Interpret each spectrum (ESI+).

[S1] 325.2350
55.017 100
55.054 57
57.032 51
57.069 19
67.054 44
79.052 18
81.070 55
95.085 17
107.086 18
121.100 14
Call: Tentative composition C19H33O4+. Estimated probability 0.80. Retention 2.9 min.
Fragment ions: 121.100 = C9H13+; 107.086 = C8H11+; 95.085 = C7H11+; 81.070 = C6H9+; 67.054 = C5H7+; 57.069 = C4H9+; 57.032 = C3H5O+; 55.054 = C4H7+; 55.017 = C3H3O+

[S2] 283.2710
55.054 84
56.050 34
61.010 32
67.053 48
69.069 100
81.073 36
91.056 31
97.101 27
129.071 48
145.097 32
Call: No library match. Formula: undetermined. By mass alone: 69.069 C5H9+, 56.050 C3H6N+, 55.054 C4H7+. Retention 3.0 min.

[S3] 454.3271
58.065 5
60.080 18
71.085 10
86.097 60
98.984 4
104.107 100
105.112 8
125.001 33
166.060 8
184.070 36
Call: Probably LPC O-14:0, C22H48NO6P, as [M+H]+. Estimated probability 0.78. Retention 3.1 min.
Fragment ions: 125.001 = C2H6O4P+; 104.107 = C5H14NO+; 98.984 = H4O4P+; 86.097 = C5H12N+; 71.085 = C5H11+; 60.080 = C3H10N+; 58.065 = C3H8N+

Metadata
Source given for the study: Marine sponges, algae and tunicates
Study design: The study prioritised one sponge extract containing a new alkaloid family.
Preparation in this study: Ethanol extracts partitioned with n-BuOH, analysed by UPLC-QTOF-MS/MS (Agilent 6545); pure compounds run as authentic standards.
Material: marine sponge n-BuOH extract
Method: UPLC-QTOF MS/MS, Agilent 6545
Extract: n-BuOH partition of EtOH extract
Title: Marine Specimens Lab
Accession: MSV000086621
